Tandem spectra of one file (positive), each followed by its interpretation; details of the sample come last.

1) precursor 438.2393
70.0655 (6, C4H8N+), 72.0811 (52, C4H10N+), 84.0809 (5, C5H10N+), 86.0965 (4, C5H12N+), 91.8885 (4), 112.1122 (4), 116.0709 (5, C5H10NO2+), 119.0494 (5, C8H7O+), 147.0443 (100, C9H7O2+), 148.0476 (8), 201.0551 (66, C12H9O3+), 202.0581 (5), 203.1183 (8, C12H15N2O+), 204.1023 (97, C12H14NO2+), 205.1056 (8), 218.1179 (4, C13H16NO2+), 221.1288 (8, C12H17N2O2+), 256.0606 (39, C14H10NO4+), 257.0639 (5), 274.1918 (6, C16H24N3O+), 275.1752 (21, C16H23N2O2+), 291.0657 (4), 292.2020 (68, C16H26N3O2+), 293.2051 (8), 298.1081 (10, C17H16NO4+), 323.0915 (22), 422.1611 (12), 438.2386 (28, C25H32N3O4+ precursor)
What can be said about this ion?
Likely Dicoumaroyl Spermidine, O=C(C=Cc1ccc(O)cc1)NCCCCNCCCNC(=O)C=Cc1ccc(O)cc1 or a close isomer (C25H31N3O4, [M+H]+). Retention 2.7 min.
Candidates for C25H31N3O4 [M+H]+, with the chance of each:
  Dicoumaroyl Spermidine, O=C(C=Cc1ccc(O)cc1)NCCCCNCCCNC(=O)C=Cc1ccc(O)cc1: 0.41
  O=C1CC(c2ccc(O)cc2)NCCCN(C(=O)C=Cc2ccc(O)cc2)CCCCN1: 0.10
  something else: 0.49

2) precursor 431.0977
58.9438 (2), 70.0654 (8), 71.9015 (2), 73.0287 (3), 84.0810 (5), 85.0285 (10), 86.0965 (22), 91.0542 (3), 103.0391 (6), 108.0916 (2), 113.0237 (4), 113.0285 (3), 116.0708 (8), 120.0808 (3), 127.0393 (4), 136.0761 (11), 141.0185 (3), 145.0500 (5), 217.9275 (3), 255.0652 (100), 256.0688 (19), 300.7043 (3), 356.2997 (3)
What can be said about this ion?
Mass differences fit C6H8O6 to 255.0652. Fragments with one fitting formula: 136.0761 C8H10NO+, 116.0708 C5H10NO2+, 103.0391 C4H7O3+, 86.0965 C5H12N+, 85.0285 C4H5O2+, 70.0654 C4H8N+. Possible markers: 86.0965 (leucine or isoleucine immonium). Retention 2.8 min.

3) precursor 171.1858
55.0548 (3), 67.0547 (3), 71.0495 (3), 72.0448 (5), 72.0811 (10, C4H10N+), 81.0702 (3), 83.0858 (3), 86.0966 (8, C5H12N+), 88.9528 (6), 89.0710 (8), 89.9401 (3), 100.1121 (100, C6H14N+), 101.1155 (7), 107.9506 (4), 109.1013 (6), 111.0806 (6), 113.1075 (12, C6H13N2+), 125.0965 (4), 125.9614 (4), 128.1437 (7, C8H18N+), 130.9667 (14), 131.9305 (4), 142.1468 (48), 143.1503 (5), 148.0190 (3), 148.9772 (20), 149.9405 (6), 171.1856 (12, C10H23N2+ precursor)
Best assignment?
Ion C10H23N2+, likely [M+H]+ of C10H22N2; structure open. Retention 2.6 min.
Candidates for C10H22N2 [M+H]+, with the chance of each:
  N,N,N',N'-tetraethylethene-1,2-diamine, CCN(C=CN(CC)CC)CC: 0.17
  something else: 0.83

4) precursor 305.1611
70.0654 (100, C4H8N+), 71.0688 (4), 84.0810 (4), 90.9766 (5), 91.8892 (3), 112.0871 (40, C5H10N3+), 177.0547 (3), 305.1616 (12, C15H21N4O3+ precursor)
What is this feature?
Ion formula probably C15H21N4O3+. Retention 2.6 min.
Candidates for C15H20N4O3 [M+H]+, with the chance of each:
  COc1cc(C=CC(=O)NC2CCCN2C(=N)N)ccc1O (in silico): 0.13
  something else: 0.87

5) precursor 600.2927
66.9533 (6), 70.0655 (19, C4H8N+), 72.0811 (14, C4H10N+), 77.0465 (4), 81.0337 (5, C5H5O+), 84.0809 (22, C5H10N+), 86.0966 (9, C5H12N+), 87.0483 (5), 111.0441 (14, C6H7O2+), 119.0493 (12, C8H7O+), 147.0444 (100, C9H7O2+), 148.0476 (7), 150.0915 (37, C9H12NO+), 180.1023 (38, C10H14NO2+), 198.1128 (11, C10H16NO3+), 204.1022 (89, C12H14NO2+), 205.0483 (5), 205.1051 (7), 216.1231 (18, C10H18NO4+), 226.1948 (5), 234.1337 (8, C10H20NO5+), 273.1600 (24, C16H21N2O2+), 275.1750 (12, C16H23N2O2+), 352.2054 (5), 447.5047 (6), 473.8215 (6), 514.6981 (6)
What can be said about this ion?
Ion C31H42N3O9+, likely [M+H]+ of C31H41N3O9; structure open. Retention 2.7 min.

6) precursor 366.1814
70.0656 (10, C4H8N+), 72.0812 (37, C4H10N+), 81.0222 (5), 82.9021 (5), 84.0809 (63, C5H10N+), 86.0966 (18, C5H12N+), 97.0653 (6, C6H9O+), 110.0716 (7, C5H8N3+), 116.1324 (6), 120.0810 (85, C8H10N+), 125.1349 (6), 126.0917 (8, C7H12NO+), 130.0507 (7, C5H8NO3+), 130.0864 (12, C6H12NO2+), 136.0762 (8, C8H10NO+), 138.0547 (7, C7H8NO2+), 142.8967 (6), 195.0922 (24, C13H11N2+), 219.1492 (30, C13H19N2O+), 243.9699 (6), 247.1445 (8, C14H19N2O2+), 249.1237 (11, C13H17N2O3+), 267.1341 (14), 294.3250 (8), 320.1605 (11), 322.1591 (12), 348.1917 (9), 366.1816 (100, C21H24N3O3+ precursor)
What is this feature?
Ion C21H24N3O3+, likely [M+H]+ of C21H23N3O3; structure open. A better scan would help confirm this. Retention 2.7 min.
Candidates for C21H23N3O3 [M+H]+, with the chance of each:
  CC(=O)NC(CCCCNc1c2ccccc2nc2ccccc12)C(=O)O (in silico): 0.14
  something else: 0.86

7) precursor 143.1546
55.0547 (3), 70.0655 (2), 72.0811 (18, C4H10N+), 79.0180 (3), 84.9598 (68), 85.0762 (10, C4H9N2+), 86.0965 (2), 88.0232 (2), 97.0076 (3), 98.0602 (4), 98.0965 (5, C6H12N+), 100.1121 (69, C6H14N+), 101.1156 (4), 102.0131 (3), 102.9703 (13), 113.1074 (3), 114.1153 (100), 115.1187 (6), 115.1230 (2), 116.9722 (2), 120.0238 (20), 120.9810 (4), 121.9664 (7), 122.0195 (5), 143.1546 (14, C8H19N2+ precursor)
Annotation?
Ion C8H19N2+, likely [M+H]+ of C8H18N2; structure open. Retention 2.8 min.

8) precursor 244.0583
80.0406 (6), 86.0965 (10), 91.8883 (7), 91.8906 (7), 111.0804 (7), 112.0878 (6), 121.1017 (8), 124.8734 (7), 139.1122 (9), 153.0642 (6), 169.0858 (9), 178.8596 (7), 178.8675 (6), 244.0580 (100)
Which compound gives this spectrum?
Composition C11H11NNaO4+; not identified further. This ion alone may not settle the call. Retention 2.7 min.

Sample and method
Source: Mus musculus
MS platform: Q Exactive
Preparation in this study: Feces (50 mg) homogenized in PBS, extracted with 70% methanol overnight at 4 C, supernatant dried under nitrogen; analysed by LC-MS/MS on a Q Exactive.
Material: feces
Project: Mono-Colonized GF Reporter Mice
MassIVE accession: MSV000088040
